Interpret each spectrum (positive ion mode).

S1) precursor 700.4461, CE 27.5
{359.3149  436 = C21H43O4+ | 341.3045  999 = C21H41O3+ | 267.2678  198 = C18H35O+ | 184.0732  164 = C9H12O4+• | 95.0859  274 = C7H11+ | 85.1017  207 = C6H13+ | 85.0289  173 = C4H5O2+ | 81.0704  170 = C6H9+ | 71.0862  349 = C5H11+ | 57.0707  378 = C4H9+}
Identity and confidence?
Tentative composition C33H66NO14+.

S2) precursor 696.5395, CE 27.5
{534.4876  84 = C34H64NO3+ (C6H10O5 lost) | 518.4922  85 = C34H64NO2+ (C6H10O6 lost) | 516.4767  341 = C34H62NO2+ (C6H12O6 lost) | 262.2524  999 = C18H32N+ | 95.0734  90 | 94.0655  168 = C6H8N+ | 93.0703  94 = C7H9+ | 81.0704  102 = C6H9+ | 79.0548  87 = C6H7+ | 67.0549  113 = C5H7+}
What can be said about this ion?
A weak lead: HexCer 34:3;O2, C40H73NO8, [M+H]+. (p = 0.56).

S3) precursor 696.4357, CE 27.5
{615.2434  241 | 540.2333  374 | 508.2068  163 | 367.1278  245 | 339.1331  315 | 327.1332  143 | 177.1119  257 = C8H17O4+ from *CCOCCOCCOCCO | 133.0857  632 = C6H13O3+ from *CCOCCOCCO | 89.0601  999 = C4H9O2+ from *CCOCCO | 87.0445  173 = C4H7O2+}
Annotation?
[M+NH4]+ of C30H62O16, probably HO-PEG15-OH, OCCOCCOCCOCCOCCOCCOCCOCCOCCOCCOCCOCCOCCOCCOCCO. (p = 0.83).
Candidates for C30H62O16 [M+NH4]+, with the chance of each: HO-PEG15-OH, OCCOCCOCCOCCOCCOCCOCCOCCOCCOCCOCCOCCOCCOCCOCCO: 0.83 | none of these: 0.17

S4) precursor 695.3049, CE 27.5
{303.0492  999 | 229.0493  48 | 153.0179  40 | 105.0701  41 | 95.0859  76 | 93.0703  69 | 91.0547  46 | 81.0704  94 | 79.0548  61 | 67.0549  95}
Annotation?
Candidate ion formulas, none certain: C38H47O12+ 0.57. Top candidate: [M+H]+ of C38H46O12. Assuming C38H47O12+: fragments: 303.0492 C15H11O7+, 229.0493 C13H9O4+, 153.0179 C7H5O4+, 105.0701 C8H9+, 95.0859 C7H11+, 93.0703 C7H9+, 91.0547 C7H7+, 81.0704 C6H9+, 79.0548 C6H7+, 67.0549 C5H7+. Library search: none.

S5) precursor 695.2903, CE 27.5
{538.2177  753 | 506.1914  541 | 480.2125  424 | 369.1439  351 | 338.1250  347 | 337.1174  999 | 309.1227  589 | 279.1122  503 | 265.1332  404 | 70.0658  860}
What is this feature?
By mass alone: 70.0658 C4H8N+. No formula scored well. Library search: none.

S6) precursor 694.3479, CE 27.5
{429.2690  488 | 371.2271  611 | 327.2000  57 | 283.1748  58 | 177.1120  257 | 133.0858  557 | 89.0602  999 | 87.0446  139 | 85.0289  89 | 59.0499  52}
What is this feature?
Candidate ion formulas, none certain: C28H56NO18+ 0.61. Top candidate: [M+NH4]+ of C28H52O18. Assuming C28H56NO18+: main product ions: 429.2690 C19H41O10+, 371.2271 C16H35O9+, 283.1748 C12H27O7+, 177.1120 C8H17O4+, 133.0858 C6H13O3+, 89.0602 C4H9O2+, 87.0446 C4H7O2+, 85.0289 C4H5O2+, 59.0499 C3H7O+. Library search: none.

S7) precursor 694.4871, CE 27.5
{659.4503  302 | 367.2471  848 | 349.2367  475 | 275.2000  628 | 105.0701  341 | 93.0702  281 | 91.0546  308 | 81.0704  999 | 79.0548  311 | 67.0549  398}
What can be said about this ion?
Losses from the precursor: H2O + NH3 to 659.4503. Candidate ion formulas, none certain: C39H68NO9+ 0.85. Top candidate: [M+H]+ of C39H67NO9. Assuming C39H68NO9+: assigned ions: 659.4503 C39H63O8+, 367.2471 C21H35O5+, 349.2367 C21H33O4+, 275.2000 C18H27O2+, 105.0701 C8H9+, 93.0702 C7H9+, 91.0546 C7H7+, 81.0704 C6H9+, 79.0548 C6H7+, 67.0549 C5H7+. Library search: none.

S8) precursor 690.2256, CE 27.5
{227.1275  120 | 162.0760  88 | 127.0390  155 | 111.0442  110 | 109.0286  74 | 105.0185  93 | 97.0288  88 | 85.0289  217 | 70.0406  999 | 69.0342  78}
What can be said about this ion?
By mass alone: 127.0390 C6H7O3+, 111.0442 C6H7O2+, 109.0286 C6H5O2+, 105.0185 C3H5O4+, 97.0288 C5H5O2+, 85.0289 C4H5O2+, 69.0342 C4H5O+. No formula scored well. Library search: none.

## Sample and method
Source given for the study: Pithecellobium dulce
Acquired on: Q Exactive
Project: Reference metabolome of Pithecellobium dulce, several tissues, redundant spectra removed
